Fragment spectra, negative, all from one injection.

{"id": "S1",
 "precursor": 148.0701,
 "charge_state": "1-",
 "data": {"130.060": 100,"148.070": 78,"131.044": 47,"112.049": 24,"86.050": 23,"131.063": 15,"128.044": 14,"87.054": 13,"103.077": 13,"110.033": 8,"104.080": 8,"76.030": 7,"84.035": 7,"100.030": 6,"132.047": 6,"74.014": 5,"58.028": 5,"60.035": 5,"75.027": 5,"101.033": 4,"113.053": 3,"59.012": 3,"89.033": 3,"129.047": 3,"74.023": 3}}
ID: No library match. No confident formula. Neutral losses: NH3 to 131.044, H2O to 130.060, 2 H2O to 112.049. Retention 7.4 min. Energy setting: 40.

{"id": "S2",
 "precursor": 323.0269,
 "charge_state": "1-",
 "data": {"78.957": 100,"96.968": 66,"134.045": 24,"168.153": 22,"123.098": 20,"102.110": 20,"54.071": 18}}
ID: Ion formula probably C9H12N2O9P-. Much of the strong signal is not assigned to this ion. Retention 9.8 min. Energy setting: 35.

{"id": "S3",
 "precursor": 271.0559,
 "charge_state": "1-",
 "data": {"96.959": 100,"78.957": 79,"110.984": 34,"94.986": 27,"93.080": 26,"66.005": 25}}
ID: Likely inorganic or metal-containing ion. Retention 10.3 min. Energy setting: 35.

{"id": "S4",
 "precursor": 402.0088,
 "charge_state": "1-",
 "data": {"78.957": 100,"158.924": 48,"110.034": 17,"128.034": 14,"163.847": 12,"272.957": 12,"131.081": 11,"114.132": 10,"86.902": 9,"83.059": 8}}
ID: Composition C9H14N3O11P2-; not identified further. This scan alone may not settle the call. Much of the strong signal is not assigned to this ion. Retention 11.2 min. Energy setting: 35.

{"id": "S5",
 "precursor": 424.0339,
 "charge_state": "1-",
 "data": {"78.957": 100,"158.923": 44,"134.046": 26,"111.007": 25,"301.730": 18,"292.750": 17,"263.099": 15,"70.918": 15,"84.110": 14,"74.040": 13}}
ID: Likely inorganic or metal-containing ion. Retention 12.8 min. Energy setting: 35.

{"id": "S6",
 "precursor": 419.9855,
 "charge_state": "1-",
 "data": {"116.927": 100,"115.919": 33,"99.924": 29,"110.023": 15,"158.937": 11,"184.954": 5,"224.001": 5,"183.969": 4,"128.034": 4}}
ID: Likely inorganic or metal-containing ion. Retention 12.8 min. Energy setting: 35.

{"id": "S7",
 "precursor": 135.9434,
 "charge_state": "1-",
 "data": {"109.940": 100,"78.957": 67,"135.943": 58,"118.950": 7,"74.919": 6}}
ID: Likely inorganic or metal-containing ion. Retention 17.7 min. Energy setting: 35.

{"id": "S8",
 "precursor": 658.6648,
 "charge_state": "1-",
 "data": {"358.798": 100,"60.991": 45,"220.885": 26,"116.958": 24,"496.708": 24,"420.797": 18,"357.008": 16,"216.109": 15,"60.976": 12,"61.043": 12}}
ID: Likely inorganic or metal-containing ion. Retention 19.5 min. Energy setting: 35.

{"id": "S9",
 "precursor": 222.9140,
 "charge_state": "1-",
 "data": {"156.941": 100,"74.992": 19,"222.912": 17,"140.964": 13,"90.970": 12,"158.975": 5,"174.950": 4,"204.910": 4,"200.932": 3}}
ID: Likely inorganic or metal-containing ion. Retention 20.4 min. Energy setting: 35.

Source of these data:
Organism or sample type: Mus musculus
Instrument: Thermo Q Exactive Orbitrap
Genotype: wild type dam
Material: fetal brain
Time: embryonic day 18
Health: normal pregnancy (euglycemic)
Treatment: 13C-glucose infusion of dam for 3 hours
Study: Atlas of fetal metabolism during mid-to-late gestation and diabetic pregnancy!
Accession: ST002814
